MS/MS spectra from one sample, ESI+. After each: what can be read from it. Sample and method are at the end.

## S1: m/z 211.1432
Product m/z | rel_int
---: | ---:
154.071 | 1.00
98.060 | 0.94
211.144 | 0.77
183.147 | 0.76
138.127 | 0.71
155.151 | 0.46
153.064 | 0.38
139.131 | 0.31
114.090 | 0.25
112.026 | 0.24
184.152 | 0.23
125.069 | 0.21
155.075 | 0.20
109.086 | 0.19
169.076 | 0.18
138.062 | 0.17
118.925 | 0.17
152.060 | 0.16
Best ion formula, uncertain: C11H19N2O2+. Some main peaks are unassigned, so the spectrum may be mixed. tR 1.1 min.

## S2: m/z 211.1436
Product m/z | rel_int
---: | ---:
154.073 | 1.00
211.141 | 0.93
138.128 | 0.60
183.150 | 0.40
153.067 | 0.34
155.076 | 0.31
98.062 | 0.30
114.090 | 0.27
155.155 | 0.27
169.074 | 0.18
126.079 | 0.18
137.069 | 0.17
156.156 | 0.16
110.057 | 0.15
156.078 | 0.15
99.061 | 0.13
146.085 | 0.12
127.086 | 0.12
Formula candidates: C11H19N2O2+ (67% of fragment height). Under C11H19N2O2+: main product ions: 183.150 C10H19N2O+, 155.155 C9H19N2+, 153.067 C7H9N2O2+, 138.128 C9H16N+, 137.069 C7H9N2O+, 127.086 C6H11N2O+, 114.090 C6H12NO+, 98.062 C5H8NO+. Precursor loses CO to 183.150. tR 1.1 min.

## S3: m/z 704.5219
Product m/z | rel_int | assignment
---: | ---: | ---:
563.493 | 1.00 | 
393.246 | 0.20 | 
564.518 | 0.19 | C32H71NO4P+
523.480 | 0.18 | 
565.513 | 0.16 | 
294.280 | 0.14 | C19H36NO+
357.690 | 0.14 | 
121.100 | 0.13 | C9H13+
424.982 | 0.13 | 
561.307 | 0.13 | 
520.516 | 0.13 | 
184.888 | 0.12 | 
198.048 | 0.12 | 
199.151 | 0.12 | 
415.861 | 0.12 | 
557.320 | 0.12 | 
423.054 | 0.12 | 
250.111 | 0.12 | 
Best ion formula, uncertain: C38H75NO8P+. Likely class: Glycerophospholipids. Confidence 0.57. tR 2.2 min.

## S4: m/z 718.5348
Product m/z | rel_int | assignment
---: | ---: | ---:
577.518 | 1.00 | C37H69O4+
578.524 | 0.49 | 
575.499 | 0.42 | 
184.074 | 0.32 | 
576.501 | 0.27 | C36H66NO4+
223.200 | 0.16 | 
265.255 | 0.15 | C18H33O+
308.285 | 0.15 | 
109.100 | 0.15 | C8H13+
294.274 | 0.15 | 
239.238 | 0.14 | C16H31O+
316.870 | 0.12 | 
135.117 | 0.11 | C10H15+
371.167 | 0.10 | 
537.532 | 0.10 | 
306.013 | 0.10 | 
330.068 | 0.10 | 
185.081 | 0.09 | C9H13O4+
Best ion formula, uncertain: C39H77NO8P+. Likely class: Glycerophospholipids. Confidence 0.81. tR 2.4 min.

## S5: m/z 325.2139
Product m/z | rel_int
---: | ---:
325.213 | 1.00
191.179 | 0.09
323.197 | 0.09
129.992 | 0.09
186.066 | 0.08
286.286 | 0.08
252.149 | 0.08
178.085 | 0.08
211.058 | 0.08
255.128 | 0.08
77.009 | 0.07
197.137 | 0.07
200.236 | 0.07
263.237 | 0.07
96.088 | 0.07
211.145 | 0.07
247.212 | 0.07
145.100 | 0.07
Ion formula C20H30NaO2+; adduct and structure open. This ion alone may not settle the call. tR 2.5 min.

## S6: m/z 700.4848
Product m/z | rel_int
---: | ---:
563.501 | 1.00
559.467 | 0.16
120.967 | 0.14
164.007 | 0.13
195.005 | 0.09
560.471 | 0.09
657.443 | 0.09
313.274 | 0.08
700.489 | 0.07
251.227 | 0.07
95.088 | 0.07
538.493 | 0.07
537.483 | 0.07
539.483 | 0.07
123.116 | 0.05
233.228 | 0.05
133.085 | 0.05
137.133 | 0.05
Formula candidates: C36H72NNaO8P+ (96% of fragment height). Precursor loses C2H8NO4P to 559.467. tR 2.8 min.

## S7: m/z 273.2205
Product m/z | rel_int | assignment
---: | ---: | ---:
273.219 | 1.00 | C19H29O+ precursor
203.144 | 0.72 | C14H19O+ (C5H10 lost)
177.164 | 0.24 | C13H21+ (C6H8O lost)
105.068 | 0.23 | C8H9+
215.145 | 0.22 | C15H19O+ (C4H10 lost)
147.117 | 0.18 | C11H15+
203.181 | 0.18 | C15H23+ (C4H6O lost)
109.102 | 0.17 | C8H13+
161.134 | 0.17 | C12H17+
173.093 | 0.17 | 
230.164 | 0.17 | 
135.119 | 0.15 | 
171.111 | 0.14 | 
145.100 | 0.14 | C11H13+
133.065 | 0.13 | C9H9O+
229.163 | 0.13 | 
155.084 | 0.12 | 
189.128 | 0.12 | C13H17O+ (C6H12 lost)
Best ion formula, uncertain: C19H29O+. Confidence 0.85. tR 2.8 min.

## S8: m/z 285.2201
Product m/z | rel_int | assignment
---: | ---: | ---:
285.220 | 1.00 | C20H29O+ precursor
177.126 | 0.13 | C12H17O+
283.205 | 0.09 | 
133.101 | 0.09 | C10H13+
171.115 | 0.08 | C13H15+
157.101 | 0.07 | C12H13+
121.098 | 0.07 | 
187.112 | 0.06 | C13H15O+ (C7H14 lost)
173.097 | 0.06 | C12H13O+
173.130 | 0.06 | 
161.094 | 0.06 | C11H13O+
243.206 | 0.05 | 
159.081 | 0.05 | C11H11O+
145.099 | 0.05 | 
185.133 | 0.05 | C14H17+
201.124 | 0.05 | 
109.101 | 0.05 | C8H13+
147.117 | 0.05 | C11H15+
C20H29O+; most likely C20H28O as [M+H]+. No structure assigned. Confidence 0.85. tR 2.9 min.
Ranked candidates for C20H28O [M+H]+: 3,4-didehydro retinol, CC(C=CC1=C(C)C=CCC1(C)C)=CC=CC(C)=CCO: 46%; other: 54%

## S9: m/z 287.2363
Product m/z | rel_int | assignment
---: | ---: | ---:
287.236 | 1.00 | C20H31O+ precursor
285.220 | 0.38 | 
147.116 | 0.33 | C11H15+
133.100 | 0.25 | C10H13+
107.084 | 0.23 | C8H11+
171.117 | 0.23 | C13H15+
269.223 | 0.20 | 
157.101 | 0.17 | C12H13+
119.085 | 0.17 | C9H11+
173.132 | 0.16 | C13H17+
161.095 | 0.15 | C11H13O+
121.101 | 0.14 | C9H13+
213.163 | 0.14 | C16H21+ (C4H10O lost)
135.115 | 0.14 | C10H15+
185.132 | 0.14 | C14H17+
105.067 | 0.14 | 
161.131 | 0.13 | C12H17+
109.100 | 0.12 | C8H13+
Ion formula C20H31O+; adduct and structure open. Confidence 0.99. tR 2.9 min.

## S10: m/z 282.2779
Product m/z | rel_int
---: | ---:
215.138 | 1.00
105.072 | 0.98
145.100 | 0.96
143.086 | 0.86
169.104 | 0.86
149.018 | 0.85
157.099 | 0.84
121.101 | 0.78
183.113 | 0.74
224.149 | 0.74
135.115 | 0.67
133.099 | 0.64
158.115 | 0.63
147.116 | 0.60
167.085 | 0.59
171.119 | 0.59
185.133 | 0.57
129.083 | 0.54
Best ion formula, uncertain: C18H36NO+. A better scan would help confirm this. Some main peaks are unassigned, so the spectrum may be mixed. tR 3.0 min.

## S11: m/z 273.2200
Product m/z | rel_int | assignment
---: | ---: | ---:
273.220 | 1.00 | C19H29O+ precursor
145.100 | 0.24 | C11H13+
111.080 | 0.22 | C7H11O+
201.163 | 0.21 | C15H21+ (C4H8O lost)
163.112 | 0.21 | C11H15O+
97.064 | 0.20 | C6H9O+
149.096 | 0.17 | C10H13O+
147.115 | 0.15 | 
107.084 | 0.15 | C8H11+
202.163 | 0.14 | 
189.161 | 0.14 | 
91.054 | 0.12 | C7H7+
258.195 | 0.12 | 
146.104 | 0.11 | 
230.172 | 0.10 | 
119.084 | 0.10 | C9H11+
123.081 | 0.10 | C8H11O+
162.108 | 0.09 | 
Best ion formula, uncertain: C19H29O+. Confidence 0.85. tR 3.0 min.

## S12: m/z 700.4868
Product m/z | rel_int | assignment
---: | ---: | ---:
563.500 | 1.00 | C34H68NaO4+
164.009 | 0.36 | 
537.487 | 0.30 | 
195.003 | 0.25 | 
559.463 | 0.14 | 
509.454 | 0.14 | 
700.484 | 0.13 | C36H72NNaO8P+ precursor
109.099 | 0.11 | 
564.506 | 0.11 | 
120.965 | 0.10 | 
415.218 | 0.08 | 
251.235 | 0.08 | 
510.457 | 0.08 | 
135.114 | 0.08 | 
401.204 | 0.07 | C18H35NaO6P+
538.487 | 0.07 | 
282.281 | 0.06 | C18H36NO+
657.447 | 0.06 | C34H67NaO8P+ (C2H5N lost)
A weak lead: PE 31:0, C36H72NO8P, [M+Na]+. Confidence 0.57. tR 3.3 min.

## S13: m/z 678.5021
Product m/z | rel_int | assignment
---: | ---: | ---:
537.486 | 1.00 | C34H65O4+
538.488 | 0.47 | 
268.263 | 0.17 | C17H34NO+
165.160 | 0.12 | 
282.278 | 0.12 | C18H36NO+
95.085 | 0.09 | C7H11+
298.189 | 0.09 | 
97.100 | 0.09 | C7H13+
436.234 | 0.09 | 
299.253 | 0.09 | 
454.989 | 0.09 | 
98.104 | 0.08 | 
124.083 | 0.08 | 
124.118 | 0.08 | 
256.833 | 0.08 | 
147.084 | 0.07 | 
313.269 | 0.07 | 
383.228 | 0.07 | 
C36H73NO8P+; most likely C36H72NO8P as [M+H]+. No structure assigned. Likely class: Glycerophospholipids. Confidence 0.80. tR 3.8 min.

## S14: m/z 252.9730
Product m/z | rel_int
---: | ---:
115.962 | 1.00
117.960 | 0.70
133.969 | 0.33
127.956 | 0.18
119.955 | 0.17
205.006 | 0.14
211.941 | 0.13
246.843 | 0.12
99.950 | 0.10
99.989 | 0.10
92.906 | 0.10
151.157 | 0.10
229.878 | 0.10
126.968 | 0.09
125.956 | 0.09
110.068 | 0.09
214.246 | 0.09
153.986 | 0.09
Reads as inorganic or metal-containing ion. A better scan would help confirm this. Confidence 0.75. tR 4.1 min.

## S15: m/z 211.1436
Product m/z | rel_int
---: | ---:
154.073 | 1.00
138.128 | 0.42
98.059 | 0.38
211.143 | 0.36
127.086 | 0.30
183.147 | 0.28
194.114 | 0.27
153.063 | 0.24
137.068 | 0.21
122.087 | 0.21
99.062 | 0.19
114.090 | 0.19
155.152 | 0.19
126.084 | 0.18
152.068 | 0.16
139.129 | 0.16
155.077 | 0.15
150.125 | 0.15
Tentatively Cyclo(proline-leucine), CC(C)CC1NC(=O)C2CCCN2C1=O or a related isomer (C11H18N2O2, [M+H]+). tR 5.4 min.

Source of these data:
Mass spectrometer: maXis
Run type: blank
Dataset: Cave Bacteria Metabolic Profiling
